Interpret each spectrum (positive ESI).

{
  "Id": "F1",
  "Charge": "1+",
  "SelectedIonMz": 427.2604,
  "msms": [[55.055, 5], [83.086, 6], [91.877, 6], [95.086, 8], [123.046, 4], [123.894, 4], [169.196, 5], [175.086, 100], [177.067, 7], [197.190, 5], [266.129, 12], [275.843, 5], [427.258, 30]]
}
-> Composition C25H35N2O4+; not identified further. This scan alone may not settle the call. Estimated probability 0.96. It comes off at 52.1 min.
Candidates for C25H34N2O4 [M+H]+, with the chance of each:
  CCCCCCCCCCCC1=C(O)C(=O)C=C(Nc2ccc(NC(C)=O)cc2)C1=O, p=0.11
  not listed, p=0.89
Peaks:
  55.055 = C4H7+
  83.086 = C6H11+
  95.086 = C7H11+
  169.196 = C12H25+
  175.086 = C10H11N2O+
  177.067 = C9H9N2O2+
  197.190 = C13H25O+
  427.258 = precursor

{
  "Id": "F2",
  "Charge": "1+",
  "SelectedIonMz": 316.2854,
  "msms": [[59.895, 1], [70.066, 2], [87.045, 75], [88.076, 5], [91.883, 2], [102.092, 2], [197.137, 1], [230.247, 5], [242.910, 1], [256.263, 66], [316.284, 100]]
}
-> [M+H]+ of C18H37NO3; a weak lead is 2-[dodecyl(2-hydroxyethyl)amino]ethyl acetate, CCCCCCCCCCCCN(CCO)CCOC(C)=O or something close to it. Estimated probability 0.59. It comes off at 52.1 min.
Candidates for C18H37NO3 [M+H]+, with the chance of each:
  2-[dodecyl(2-hydroxyethyl)amino]ethyl acetate, CCCCCCCCCCCCN(CCO)CCOC(C)=O, p=0.59
  not listed, p=0.41
Peaks:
  87.045 = C4H7O2+
  88.076 = C4H10NO+
  230.247 = C14H32NO+ (C4H6O2 lost)
  256.263 = C16H34NO+ (C2H4O2 lost)
  316.284 = precursor

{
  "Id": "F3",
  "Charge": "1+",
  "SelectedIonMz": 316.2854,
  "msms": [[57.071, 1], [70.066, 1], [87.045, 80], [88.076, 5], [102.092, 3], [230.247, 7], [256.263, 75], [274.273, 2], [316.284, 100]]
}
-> [M+H]+ of C18H37NO3; a weak lead is 2-[dodecyl(2-hydroxyethyl)amino]ethyl acetate, CCCCCCCCCCCCN(CCO)CCOC(C)=O or something close to it. Estimated probability 0.59. It comes off at 52.1 min.
Candidates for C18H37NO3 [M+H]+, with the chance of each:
  2-[dodecyl(2-hydroxyethyl)amino]ethyl acetate, CCCCCCCCCCCCN(CCO)CCOC(C)=O, p=0.59
  not listed, p=0.41
Peaks:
  87.045 = C4H7O2+
  88.076 = C4H10NO+
  102.092 = C5H12NO+
  230.247 = C14H32NO+ (C4H6O2 lost)
  256.263 = C16H34NO+ (C2H4O2 lost)
  316.284 = precursor

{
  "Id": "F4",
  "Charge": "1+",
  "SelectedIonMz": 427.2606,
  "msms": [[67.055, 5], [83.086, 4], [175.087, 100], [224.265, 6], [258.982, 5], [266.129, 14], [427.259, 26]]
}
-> Tentative composition C25H35N2O4+. Estimated probability 0.51. It comes off at 52.1 min.
Candidates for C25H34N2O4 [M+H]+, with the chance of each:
  CCCCCCCCCCCC1=C(O)C(=O)C=C(Nc2ccc(NC(C)=O)cc2)C1=O, p=0.20
  CC=CCOc1cc(C)c(OCCCCCCOc2ccc(C=NOC)nc2)c(C)c1, p=0.04
  not listed, p=0.76
Peaks:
  67.055 = C5H7+
  83.086 = C6H11+
  175.087 = C10H11N2O+
  427.259 = precursor

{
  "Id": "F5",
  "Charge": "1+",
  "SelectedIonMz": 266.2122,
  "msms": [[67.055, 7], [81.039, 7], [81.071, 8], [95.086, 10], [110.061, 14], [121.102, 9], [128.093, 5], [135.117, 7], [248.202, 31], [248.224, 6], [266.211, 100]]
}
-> Ion C16H28NO2+, likely [M+H]+ of C16H27NO2; structure open. Estimated probability 0.71. It comes off at 52.1 min.
Peaks:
  67.055 = C5H7+ (C11H21NO2 lost)
  81.071 = C6H9+ (C10H19NO2 lost)
  95.086 = C7H11+ (C9H17NO2 lost)
  110.061 = C6H8NO+ (C10H20O lost)
  121.102 = C9H13+ (C7H15NO2 lost)
  135.117 = C10H15+ (C6H13NO2 lost)
  248.202 = C16H26NO+ (H2O lost)
  266.211 = precursor

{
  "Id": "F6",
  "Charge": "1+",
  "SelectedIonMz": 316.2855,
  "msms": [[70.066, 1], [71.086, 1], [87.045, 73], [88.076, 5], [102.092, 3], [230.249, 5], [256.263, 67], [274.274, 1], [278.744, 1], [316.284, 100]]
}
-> [M+H]+ of C18H37NO3; a weak lead is 2-[dodecyl(2-hydroxyethyl)amino]ethyl acetate, CCCCCCCCCCCCN(CCO)CCOC(C)=O or something close to it. Estimated probability 0.59. It comes off at 52.2 min.
Candidates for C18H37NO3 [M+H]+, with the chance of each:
  2-[dodecyl(2-hydroxyethyl)amino]ethyl acetate, CCCCCCCCCCCCN(CCO)CCOC(C)=O, p=0.59
  not listed, p=0.41
Peaks:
  87.045 = C4H7O2+
  88.076 = C4H10NO+
  230.249 = C14H32NO+ (C4H6O2 lost)
  256.263 = C16H34NO+ (C2H4O2 lost)
  316.284 = precursor

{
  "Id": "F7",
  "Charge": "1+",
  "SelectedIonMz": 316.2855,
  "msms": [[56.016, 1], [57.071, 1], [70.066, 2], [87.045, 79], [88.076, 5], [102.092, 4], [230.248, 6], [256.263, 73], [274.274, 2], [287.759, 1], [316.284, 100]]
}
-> [M+H]+ of C18H37NO3; a weak lead is 2-[dodecyl(2-hydroxyethyl)amino]ethyl acetate, CCCCCCCCCCCCN(CCO)CCOC(C)=O or something close to it. Estimated probability 0.59. It comes off at 52.2 min.
Candidates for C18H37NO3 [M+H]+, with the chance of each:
  2-[dodecyl(2-hydroxyethyl)amino]ethyl acetate, CCCCCCCCCCCCN(CCO)CCOC(C)=O, p=0.59
  not listed, p=0.41
Peaks:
  87.045 = C4H7O2+
  88.076 = C4H10NO+
  102.092 = C5H12NO+
  230.248 = C14H32NO+ (C4H6O2 lost)
  256.263 = C16H34NO+ (C2H4O2 lost)
  316.284 = precursor

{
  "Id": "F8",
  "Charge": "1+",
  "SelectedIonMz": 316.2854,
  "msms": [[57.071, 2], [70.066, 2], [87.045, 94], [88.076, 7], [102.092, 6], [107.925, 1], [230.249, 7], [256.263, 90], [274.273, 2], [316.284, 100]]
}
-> [M+H]+ of C18H37NO3; a weak lead is 2-[dodecyl(2-hydroxyethyl)amino]ethyl acetate, CCCCCCCCCCCCN(CCO)CCOC(C)=O or something close to it. Estimated probability 0.59. It comes off at 52.2 min.
Candidates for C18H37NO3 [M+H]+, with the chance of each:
  2-[dodecyl(2-hydroxyethyl)amino]ethyl acetate, CCCCCCCCCCCCN(CCO)CCOC(C)=O, p=0.59
  not listed, p=0.41
Peaks:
  87.045 = C4H7O2+
  88.076 = C4H10NO+
  102.092 = C5H12NO+
  230.249 = C14H32NO+ (C4H6O2 lost)
  256.263 = C16H34NO+ (C2H4O2 lost)
  316.284 = precursor

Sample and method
Sample origin: Streptomyces coelicolor
Acquired on: Diones UltiMate 3000
Preparation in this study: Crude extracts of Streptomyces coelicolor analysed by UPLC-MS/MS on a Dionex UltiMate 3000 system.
Data set: Streptomyces data August 2019
Accession: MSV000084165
